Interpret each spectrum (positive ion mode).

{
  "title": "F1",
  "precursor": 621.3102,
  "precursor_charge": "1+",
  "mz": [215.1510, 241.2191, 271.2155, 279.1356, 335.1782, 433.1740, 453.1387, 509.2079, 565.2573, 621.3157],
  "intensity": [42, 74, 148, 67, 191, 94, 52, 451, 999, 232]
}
The ion is C33H51O7P2+. This scan alone may not settle the call. Some main peaks are unassigned, so the spectrum may be mixed. Eluted at 12.0 min.

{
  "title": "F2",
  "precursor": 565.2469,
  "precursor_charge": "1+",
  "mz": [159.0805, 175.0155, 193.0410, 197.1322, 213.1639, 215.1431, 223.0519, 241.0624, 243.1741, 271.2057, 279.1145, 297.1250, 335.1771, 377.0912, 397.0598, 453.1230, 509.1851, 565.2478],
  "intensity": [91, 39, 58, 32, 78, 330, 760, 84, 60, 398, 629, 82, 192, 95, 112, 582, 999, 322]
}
Neutral losses: C4H8 to 509.1851. Best ion formula, uncertain: C29H43O7P2+. Eluted at 12.0 min.

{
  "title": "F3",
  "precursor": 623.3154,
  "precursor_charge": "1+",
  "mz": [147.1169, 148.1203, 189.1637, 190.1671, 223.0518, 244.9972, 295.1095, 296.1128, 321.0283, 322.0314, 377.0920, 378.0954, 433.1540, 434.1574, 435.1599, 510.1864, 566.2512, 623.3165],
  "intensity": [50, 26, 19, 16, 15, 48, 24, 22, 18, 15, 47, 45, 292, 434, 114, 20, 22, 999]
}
Best ion formula, uncertain: C33H51O7P2+. The selected precursor is its M+2 isotope peak. Eluted at 12.1 min.

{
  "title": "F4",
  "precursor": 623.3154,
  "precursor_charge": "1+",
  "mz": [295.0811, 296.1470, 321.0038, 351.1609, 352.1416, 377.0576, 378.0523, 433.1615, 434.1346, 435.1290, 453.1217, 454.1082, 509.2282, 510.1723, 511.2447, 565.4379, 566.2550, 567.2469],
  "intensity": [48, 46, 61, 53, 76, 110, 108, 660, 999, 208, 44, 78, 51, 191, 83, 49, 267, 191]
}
Best ion formula, uncertain: C33H51O7P2+. The selected precursor is its M+2 isotope peak. Eluted at 12.1 min.

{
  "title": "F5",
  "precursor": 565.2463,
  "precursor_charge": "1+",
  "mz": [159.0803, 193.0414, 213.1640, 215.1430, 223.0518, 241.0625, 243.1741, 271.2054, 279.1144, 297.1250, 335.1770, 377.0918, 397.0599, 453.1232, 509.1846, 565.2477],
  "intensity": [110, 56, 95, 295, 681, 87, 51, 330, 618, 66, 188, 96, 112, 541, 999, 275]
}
Neutral losses: C4H8 to 509.1846. Best ion formula, uncertain: C29H43O7P2+. Eluted at 12.2 min.

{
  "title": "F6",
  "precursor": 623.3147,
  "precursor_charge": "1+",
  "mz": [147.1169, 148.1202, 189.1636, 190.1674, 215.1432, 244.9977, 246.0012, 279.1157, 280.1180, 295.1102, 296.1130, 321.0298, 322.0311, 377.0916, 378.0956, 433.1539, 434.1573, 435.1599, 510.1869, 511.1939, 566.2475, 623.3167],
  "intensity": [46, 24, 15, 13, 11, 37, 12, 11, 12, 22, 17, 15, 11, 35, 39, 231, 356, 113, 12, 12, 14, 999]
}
Best ion formula, uncertain: C33H51O7P2+. The selected precursor is its M+2 isotope peak. Eluted at 12.2 min.

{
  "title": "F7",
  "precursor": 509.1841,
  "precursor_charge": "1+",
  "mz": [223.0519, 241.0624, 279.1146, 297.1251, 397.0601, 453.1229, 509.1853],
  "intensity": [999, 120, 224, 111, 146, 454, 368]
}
Likely metal adduct ion. Eluted at 12.3 min.

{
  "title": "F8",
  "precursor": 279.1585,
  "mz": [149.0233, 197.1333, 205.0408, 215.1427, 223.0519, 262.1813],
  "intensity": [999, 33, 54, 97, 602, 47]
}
[M+H]+ of C16H22O4; a weak lead is Dibutyl phthalate, CCCCOC(=O)c1ccccc1C(=O)OCCCC or something close to it. Eluted at 12.3 min.
Ranked candidates for C16H22O4 [M+H]+: Dibutyl phthalate, CCCCOC(=O)c1ccccc1C(=O)OCCCC: 0.60 | Diisobutyl phthalate, CC(C)COC(=O)c1ccccc1C(=O)OCC(C)C: 0.09 | Octyl hydrogen phthalate, CCCCCCCCOC(=O)c1ccccc1C(=O)O: 0.04 | other: 0.27

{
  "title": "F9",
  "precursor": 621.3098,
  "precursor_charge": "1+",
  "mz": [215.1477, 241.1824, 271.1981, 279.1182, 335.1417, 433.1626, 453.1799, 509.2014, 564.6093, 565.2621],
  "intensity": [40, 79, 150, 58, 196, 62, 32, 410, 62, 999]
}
The ion is C33H51O7P2+. This scan alone may not settle the call. Eluted at 12.3 min.

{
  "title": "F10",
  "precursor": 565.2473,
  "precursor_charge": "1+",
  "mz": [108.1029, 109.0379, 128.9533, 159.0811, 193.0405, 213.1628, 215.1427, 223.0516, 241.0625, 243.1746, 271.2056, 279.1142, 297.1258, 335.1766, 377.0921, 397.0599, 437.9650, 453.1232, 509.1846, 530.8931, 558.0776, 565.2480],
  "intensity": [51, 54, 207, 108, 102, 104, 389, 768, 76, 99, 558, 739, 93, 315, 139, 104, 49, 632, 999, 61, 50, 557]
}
Neutral losses: C4H8 to 509.1846. Best ion formula, uncertain: C29H43O7P2+. Eluted at 12.4 min.

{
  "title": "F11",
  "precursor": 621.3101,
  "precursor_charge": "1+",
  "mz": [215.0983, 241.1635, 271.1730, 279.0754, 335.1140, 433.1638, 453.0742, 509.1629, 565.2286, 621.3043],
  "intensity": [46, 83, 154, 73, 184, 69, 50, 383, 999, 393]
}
The ion is C33H51O7P2+. This scan alone may not settle the call. Some main peaks are unassigned, so the spectrum may be mixed. Eluted at 12.5 min.

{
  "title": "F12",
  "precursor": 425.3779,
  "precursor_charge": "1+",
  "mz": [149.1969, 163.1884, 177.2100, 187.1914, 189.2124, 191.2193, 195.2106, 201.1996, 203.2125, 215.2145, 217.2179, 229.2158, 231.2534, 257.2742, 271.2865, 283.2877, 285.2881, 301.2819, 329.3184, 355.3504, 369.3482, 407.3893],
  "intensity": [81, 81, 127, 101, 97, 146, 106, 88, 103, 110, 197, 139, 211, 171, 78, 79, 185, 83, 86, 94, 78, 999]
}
Best ion formula, uncertain: C30H49O+. This scan alone may not settle the call. Some main peaks are unassigned, so the spectrum may be mixed. Eluted at 12.6 min.

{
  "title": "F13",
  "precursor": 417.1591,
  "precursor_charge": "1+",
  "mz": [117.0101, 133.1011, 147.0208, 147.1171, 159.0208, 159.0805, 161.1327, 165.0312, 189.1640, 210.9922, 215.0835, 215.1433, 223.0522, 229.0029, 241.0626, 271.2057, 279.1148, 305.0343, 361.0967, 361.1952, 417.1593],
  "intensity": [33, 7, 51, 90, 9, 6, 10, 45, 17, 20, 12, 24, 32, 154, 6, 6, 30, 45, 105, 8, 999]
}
Neutral losses: C4H8 to 361.0967. Tentatively CC(C)(C)c1ccc(OP2OCC3(COP(O)OC3)CO2)c(C(C)(C)C)c1 (C19H30O6P2, [M+H]+). Eluted at 12.6 min.
Ranked candidates for C19H30O6P2 [M+H]+: CC(C)(C)c1ccc(OP2OCC3(COP(O)OC3)CO2)c(C(C)(C)C)c1: 0.58 | other: 0.42

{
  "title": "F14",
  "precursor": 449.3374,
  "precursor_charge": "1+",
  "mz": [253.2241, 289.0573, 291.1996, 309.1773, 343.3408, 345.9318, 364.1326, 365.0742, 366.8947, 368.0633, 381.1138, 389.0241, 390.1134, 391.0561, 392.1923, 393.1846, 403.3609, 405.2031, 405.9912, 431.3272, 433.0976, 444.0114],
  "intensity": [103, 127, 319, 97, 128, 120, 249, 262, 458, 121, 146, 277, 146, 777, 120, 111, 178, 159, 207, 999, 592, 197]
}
Neutral losses: H2O to 431.3272. Best ion formula, uncertain: C26H45N2O4+. Some main peaks are unassigned, so the spectrum may be mixed. Eluted at 12.6 min.

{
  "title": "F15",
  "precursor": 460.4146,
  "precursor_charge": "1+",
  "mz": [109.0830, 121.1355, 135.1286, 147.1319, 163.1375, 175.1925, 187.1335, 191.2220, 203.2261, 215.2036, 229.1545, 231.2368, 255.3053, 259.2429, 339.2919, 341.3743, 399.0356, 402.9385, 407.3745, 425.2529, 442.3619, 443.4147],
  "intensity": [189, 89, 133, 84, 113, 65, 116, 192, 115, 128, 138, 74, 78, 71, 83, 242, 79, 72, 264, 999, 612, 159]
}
Best ion formula, uncertain: C30H54NO2+. Some main peaks are unassigned, so the spectrum may be mixed. Eluted at 12.8 min.

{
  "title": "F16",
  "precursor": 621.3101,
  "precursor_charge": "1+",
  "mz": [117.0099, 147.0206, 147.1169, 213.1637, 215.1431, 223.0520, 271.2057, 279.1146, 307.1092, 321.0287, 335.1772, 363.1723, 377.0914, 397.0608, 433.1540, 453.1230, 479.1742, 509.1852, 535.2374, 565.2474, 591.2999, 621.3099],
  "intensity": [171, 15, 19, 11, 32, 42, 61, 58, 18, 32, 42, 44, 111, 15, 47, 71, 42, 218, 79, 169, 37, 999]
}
Neutral losses: CH2O to 591.2999, C4H8 to 565.2474. Tentatively CC(C)(C)c1ccc(OP2OCC3(CO2)COP(=O)(Oc2ccc(C(C)(C)C)cc2C(C)(C)C)OC3)c(C(C)(C)C)c1 (C33H50O7P2, [M+H]+). Eluted at 12.8 min.
Ranked candidates for C33H50O7P2 [M+H]+: CC(C)(C)c1ccc(OP2OCC3(CO2)COP(=O)(Oc2ccc(C(C)(C)C)cc2C(C)(C)C)OC3)c(C(C)(C)C)c1: 0.55 | other: 0.45

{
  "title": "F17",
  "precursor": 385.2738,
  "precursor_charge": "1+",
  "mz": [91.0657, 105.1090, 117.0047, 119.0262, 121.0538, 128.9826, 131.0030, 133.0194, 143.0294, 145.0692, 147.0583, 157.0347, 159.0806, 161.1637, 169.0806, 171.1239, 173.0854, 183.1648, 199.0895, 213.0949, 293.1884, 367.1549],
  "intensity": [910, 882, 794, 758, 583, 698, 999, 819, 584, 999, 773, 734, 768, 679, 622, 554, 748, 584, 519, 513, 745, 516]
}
The ion is C25H37O3+. This scan alone may not settle the call. Some main peaks are unassigned, so the spectrum may be mixed. Eluted at 12.9 min.

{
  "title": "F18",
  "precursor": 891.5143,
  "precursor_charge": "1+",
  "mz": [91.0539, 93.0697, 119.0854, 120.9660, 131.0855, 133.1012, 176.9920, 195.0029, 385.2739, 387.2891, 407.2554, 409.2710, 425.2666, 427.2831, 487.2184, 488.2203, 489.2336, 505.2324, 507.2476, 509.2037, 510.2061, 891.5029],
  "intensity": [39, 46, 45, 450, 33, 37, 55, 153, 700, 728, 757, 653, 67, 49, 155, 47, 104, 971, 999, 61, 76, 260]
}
C50H77NaO10P+; most likely C50H77O10P as [M+Na]+. No structure assigned. Eluted at 12.9 min.

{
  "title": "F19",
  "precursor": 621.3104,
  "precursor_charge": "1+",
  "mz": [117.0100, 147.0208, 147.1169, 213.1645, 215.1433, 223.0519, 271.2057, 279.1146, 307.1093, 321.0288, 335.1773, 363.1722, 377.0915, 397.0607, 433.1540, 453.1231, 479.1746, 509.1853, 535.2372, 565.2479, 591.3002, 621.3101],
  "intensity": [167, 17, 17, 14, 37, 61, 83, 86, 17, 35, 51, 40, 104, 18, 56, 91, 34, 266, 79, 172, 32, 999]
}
Neutral losses: CH2O to 591.3002, C4H8 to 565.2479. Tentatively CC(C)(C)c1ccc(OP2OCC3(CO2)COP(=O)(Oc2ccc(C(C)(C)C)cc2C(C)(C)C)OC3)c(C(C)(C)C)c1 (C33H50O7P2, [M+H]+). Eluted at 13.0 min.
Ranked candidates for C33H50O7P2 [M+H]+: CC(C)(C)c1ccc(OP2OCC3(CO2)COP(=O)(Oc2ccc(C(C)(C)C)cc2C(C)(C)C)OC3)c(C(C)(C)C)c1: 0.55 | other: 0.45

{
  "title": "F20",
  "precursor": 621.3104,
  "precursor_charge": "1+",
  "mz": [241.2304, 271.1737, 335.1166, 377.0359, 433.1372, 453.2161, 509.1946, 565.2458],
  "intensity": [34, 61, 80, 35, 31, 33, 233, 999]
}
C33H51O7P2+; most likely C33H50O7P2 as [M+H]+. No structure assigned. This scan alone may not settle the call. Eluted at 13.0 min.
Ranked candidates for C33H50O7P2 [M+H]+: CC(C)(C)c1ccc(OP2OCC3(CO2)COP(=O)(Oc2ccc(C(C)(C)C)cc2C(C)(C)C)OC3)c(C(C)(C)C)c1: 0.29 | CC(C)(C)c1ccc(OP2(=O)OCC3(CO2)COP(=O)(c2ccc(C(C)(C)C)cc2C(C)(C)C)OC3)c(C(C)(C)C)c1 (in silico): 0.03 | other: 0.68

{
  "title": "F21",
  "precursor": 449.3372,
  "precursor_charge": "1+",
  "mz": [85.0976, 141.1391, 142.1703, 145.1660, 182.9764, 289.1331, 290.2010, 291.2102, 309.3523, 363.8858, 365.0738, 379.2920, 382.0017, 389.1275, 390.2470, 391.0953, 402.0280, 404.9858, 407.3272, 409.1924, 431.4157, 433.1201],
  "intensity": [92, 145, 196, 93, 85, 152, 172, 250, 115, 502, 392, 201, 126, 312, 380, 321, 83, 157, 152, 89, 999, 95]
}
Neutral losses: C2H2O to 407.3272. Best ion formula, uncertain: C26H45N2O4+. This scan alone may not settle the call. Some main peaks are unassigned, so the spectrum may be mixed. Eluted at 13.1 min.

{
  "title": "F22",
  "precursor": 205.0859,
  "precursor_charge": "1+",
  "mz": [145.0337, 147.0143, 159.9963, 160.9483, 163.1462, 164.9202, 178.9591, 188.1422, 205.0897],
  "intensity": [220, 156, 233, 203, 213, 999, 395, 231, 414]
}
Likely inorganic or metal-containing ion. This scan alone may not settle the call. Eluted at 13.1 min.

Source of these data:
Organism: Homo sapiens
Instrument: LTQ Orbitrap Velos
Study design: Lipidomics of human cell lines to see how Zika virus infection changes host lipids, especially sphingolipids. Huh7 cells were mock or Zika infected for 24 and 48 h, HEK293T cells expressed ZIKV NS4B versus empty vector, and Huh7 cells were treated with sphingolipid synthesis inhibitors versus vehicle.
Strain: Huh7 cell line
Method: positive ion mode lipidomics, LC-MS/MS
Material: cultured cells (lipid extract)
Time: 48 h post infection
Treatment: mock infection
Project: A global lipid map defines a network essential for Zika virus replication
